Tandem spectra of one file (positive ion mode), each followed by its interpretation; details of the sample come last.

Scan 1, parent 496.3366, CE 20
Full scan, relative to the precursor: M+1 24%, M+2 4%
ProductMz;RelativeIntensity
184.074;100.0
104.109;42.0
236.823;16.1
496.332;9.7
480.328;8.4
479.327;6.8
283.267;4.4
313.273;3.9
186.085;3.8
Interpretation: The ion is C24H51NO7P+. Class: Glycerophospholipids. A better scan would help confirm this. Confidence 0.97. It comes off at 118 s.
Assigned peaks: 184.074 C5H15NO4P+

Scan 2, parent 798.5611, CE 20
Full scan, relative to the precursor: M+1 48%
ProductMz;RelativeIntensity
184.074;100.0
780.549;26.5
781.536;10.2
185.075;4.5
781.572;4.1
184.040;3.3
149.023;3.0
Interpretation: C44H81NO9P+; most likely C44H80NO9P as [M+H]+. No structure assigned. Class: Glycerophospholipids. Confidence 0.89. It comes off at 190 s.
Assigned peaks: 781.536 C44H78O9P+ (NH3 lost); 780.549 C44H79NO8P+ (H2O lost); 184.074 C5H15NO4P+

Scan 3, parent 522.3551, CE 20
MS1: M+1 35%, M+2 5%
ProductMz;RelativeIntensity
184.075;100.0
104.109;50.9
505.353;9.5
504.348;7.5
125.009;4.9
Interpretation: The ion is C26H53NO7P+. Class: Glycerophospholipids. A better scan would help confirm this. Confidence 0.98. It comes off at 124 s.
Assigned peaks: 504.348 C26H51NO6P+ (H2O lost); 184.075 C12H10NO+

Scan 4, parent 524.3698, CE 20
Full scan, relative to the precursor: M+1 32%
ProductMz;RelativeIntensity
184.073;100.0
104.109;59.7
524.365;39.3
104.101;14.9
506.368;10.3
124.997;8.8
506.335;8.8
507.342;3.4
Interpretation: The ion is C26H55NO7P+. Class: Glycerophospholipids. A better scan would help confirm this. Confidence 0.97. It comes off at 144 s.
Assigned peaks: 184.073 C5H15NO4P+

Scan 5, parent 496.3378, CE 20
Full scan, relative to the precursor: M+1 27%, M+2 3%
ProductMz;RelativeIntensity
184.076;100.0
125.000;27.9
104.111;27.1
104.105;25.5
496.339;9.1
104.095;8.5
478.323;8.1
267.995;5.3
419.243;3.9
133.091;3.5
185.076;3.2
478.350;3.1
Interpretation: The ion is C24H51NO7P+. Class: Glycerophospholipids. A better scan would help confirm this. Confidence 0.96. It comes off at 117 s.
Assigned peaks: 496.339 C24H51NO7P+ (precursor); 184.076 C12H10NO+; 125.000 C2H6O4P+

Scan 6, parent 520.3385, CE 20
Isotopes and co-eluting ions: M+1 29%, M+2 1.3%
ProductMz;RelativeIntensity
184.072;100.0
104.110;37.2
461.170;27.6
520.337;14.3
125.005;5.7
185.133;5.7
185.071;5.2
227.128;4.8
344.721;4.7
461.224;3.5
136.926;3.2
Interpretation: C26H51NO7P+; most likely C26H50NO7P as [M+H]+. No structure assigned. Class: Glycerophospholipids. A better scan would help confirm this. Confidence 0.91. It comes off at 107 s.
Assigned peaks: 520.337 C26H51NO7P+ (precursor); 227.128 C12H19O4+; 185.133 C14H17+; 184.072 C5H15NO4P+

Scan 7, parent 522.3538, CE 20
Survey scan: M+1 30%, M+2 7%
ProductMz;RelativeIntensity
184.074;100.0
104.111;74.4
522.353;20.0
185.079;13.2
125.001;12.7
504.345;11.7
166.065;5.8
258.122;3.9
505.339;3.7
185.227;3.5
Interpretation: The ion is C26H53NO7P+. Class: Glycerophospholipids. A better scan would help confirm this. Confidence 0.98. It comes off at 122 s.
Assigned peaks: 522.353 C26H53NO7P+ (precursor); 504.345 C26H51NO6P+ (H2O lost); 184.074 C5H15NO4P+; 166.065 C12H8N+

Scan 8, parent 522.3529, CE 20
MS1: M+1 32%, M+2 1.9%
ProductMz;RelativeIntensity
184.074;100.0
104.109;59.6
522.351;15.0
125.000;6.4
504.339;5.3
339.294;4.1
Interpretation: The ion is C26H53NO7P+. Class: Glycerophospholipids. A better scan would help confirm this. Confidence 0.98. It comes off at 123 s.
Assigned peaks: 522.351 C26H53NO7P+ (precursor); 184.074 C5H15NO4P+; 125.000 C2H6O4P+

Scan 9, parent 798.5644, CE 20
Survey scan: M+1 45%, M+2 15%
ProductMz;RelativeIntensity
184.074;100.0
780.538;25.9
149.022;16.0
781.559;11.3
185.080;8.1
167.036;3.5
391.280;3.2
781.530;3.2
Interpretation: C44H81NO9P+; most likely C44H80NO9P as [M+H]+. No structure assigned. Class: Glycerophospholipids. A better scan would help confirm this. Confidence 0.86. It comes off at 192 s.
Assigned peaks: 781.559 C44H80NO8P+•; 184.074 C5H15NO4P+

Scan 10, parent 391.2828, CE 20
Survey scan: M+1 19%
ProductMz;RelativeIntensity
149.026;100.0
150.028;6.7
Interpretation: Best ion formula, uncertain: C24H39O4+. Much of the strong signal is not assigned to this ion. It comes off at 185 s.

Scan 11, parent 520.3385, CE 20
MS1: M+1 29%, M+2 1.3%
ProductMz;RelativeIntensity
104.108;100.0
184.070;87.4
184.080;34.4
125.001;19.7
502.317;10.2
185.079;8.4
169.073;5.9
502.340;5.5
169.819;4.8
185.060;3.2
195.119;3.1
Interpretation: The ion is C26H51NO7P+. A better scan would help confirm this. It comes off at 106 s.

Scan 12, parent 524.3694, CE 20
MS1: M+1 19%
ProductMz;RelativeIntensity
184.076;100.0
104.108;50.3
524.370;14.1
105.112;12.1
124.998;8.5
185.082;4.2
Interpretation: The ion is C26H55NO7P+. Class: Glycerophospholipids. A better scan would help confirm this. Confidence 0.97. It comes off at 145 s.
Assigned peaks: 524.370 C26H55NO7P+ (precursor); 184.076 C12H10NO+

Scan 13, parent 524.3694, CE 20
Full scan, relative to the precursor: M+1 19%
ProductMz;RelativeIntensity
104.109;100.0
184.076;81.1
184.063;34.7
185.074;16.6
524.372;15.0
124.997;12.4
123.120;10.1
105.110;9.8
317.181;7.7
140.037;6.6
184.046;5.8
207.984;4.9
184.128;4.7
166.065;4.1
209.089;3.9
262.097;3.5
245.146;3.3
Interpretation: The ion is C26H55NO7P+. A better scan would help confirm this. It comes off at 145 s.

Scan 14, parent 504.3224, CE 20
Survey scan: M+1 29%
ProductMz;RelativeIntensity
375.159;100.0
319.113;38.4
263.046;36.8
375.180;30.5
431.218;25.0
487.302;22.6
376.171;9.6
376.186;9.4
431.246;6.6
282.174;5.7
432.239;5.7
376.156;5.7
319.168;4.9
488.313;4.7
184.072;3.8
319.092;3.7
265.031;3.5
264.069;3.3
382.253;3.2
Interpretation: Best ion formula, uncertain: C29H47NO4P+. A better scan would help confirm this. It comes off at 113 s.

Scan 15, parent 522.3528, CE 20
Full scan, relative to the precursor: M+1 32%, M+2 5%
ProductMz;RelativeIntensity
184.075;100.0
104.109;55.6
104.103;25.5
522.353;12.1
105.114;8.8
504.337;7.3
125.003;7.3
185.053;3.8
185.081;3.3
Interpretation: The ion is C26H53NO7P+. Class: Glycerophospholipids. A better scan would help confirm this. Confidence 0.98. It comes off at 120 s.
Assigned peaks: 522.353 C26H53NO7P+ (precursor); 184.075 C12H10NO+

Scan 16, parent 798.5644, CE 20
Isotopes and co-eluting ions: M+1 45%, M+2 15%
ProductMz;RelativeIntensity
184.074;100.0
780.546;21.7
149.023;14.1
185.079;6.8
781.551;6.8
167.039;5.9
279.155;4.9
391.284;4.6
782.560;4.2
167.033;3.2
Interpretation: C44H81NO9P+; most likely C44H80NO9P as [M+H]+. No structure assigned. Class: Glycerophospholipids. A better scan would help confirm this. Confidence 0.86. It comes off at 193 s.
Assigned peaks: 391.284 C24H39O4+; 184.074 C5H15NO4P+; 149.023 C8H5O3+

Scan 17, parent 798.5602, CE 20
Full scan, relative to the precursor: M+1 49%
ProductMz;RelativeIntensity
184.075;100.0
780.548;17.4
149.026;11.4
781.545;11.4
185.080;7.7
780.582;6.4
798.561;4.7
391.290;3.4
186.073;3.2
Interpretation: C44H81NO9P+; most likely C44H80NO9P as [M+H]+. No structure assigned. Confidence 0.88. It comes off at 191 s.
Assigned peaks: 798.561 C44H81NO9P+ (precursor); 184.075 C12H10NO+

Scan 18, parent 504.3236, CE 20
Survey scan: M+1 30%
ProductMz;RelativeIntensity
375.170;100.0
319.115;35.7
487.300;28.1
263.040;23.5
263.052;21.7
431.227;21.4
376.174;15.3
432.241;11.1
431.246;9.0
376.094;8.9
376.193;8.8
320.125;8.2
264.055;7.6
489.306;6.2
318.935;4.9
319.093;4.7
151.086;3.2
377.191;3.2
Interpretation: Tentatively CC(C)(C)c1cc2c(c(C(C)(C)C)c1)OP(=O)(O)Oc1c(cc(C(C)(C)C)cc1C(C)(C)C)C2 (C29H43O4P, [M+NH4]+). A better scan would help confirm this. Confidence 0.57. It comes off at 112 s.
Assigned peaks: 487.300 C29H44O4P+ (NH3 lost); 432.241 C25H37O4P+•; 375.170 C21H28O4P+
Candidates for C29H43O4P [M+NH4]+, with the chance of each: 0.57 CC(C)(C)c1cc2c(c(C(C)(C)C)c1)OP(=O)(O)Oc1c(cc(C(C)(C)C)cc1C(C)(C)C)C2; 0.43 none of these

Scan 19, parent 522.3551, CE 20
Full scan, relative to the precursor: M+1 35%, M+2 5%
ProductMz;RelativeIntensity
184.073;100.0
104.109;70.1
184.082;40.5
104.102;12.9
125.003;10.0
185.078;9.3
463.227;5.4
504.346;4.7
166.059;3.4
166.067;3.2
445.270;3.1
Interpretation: The ion is C26H53NO7P+. It comes off at 124 s.

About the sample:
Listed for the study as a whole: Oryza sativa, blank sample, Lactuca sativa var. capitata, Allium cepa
Instrument: Waters Xevo G2 Q-Tof
This injection: cultivar: Enrei; tissue: seed; organism: Glycine max
Title: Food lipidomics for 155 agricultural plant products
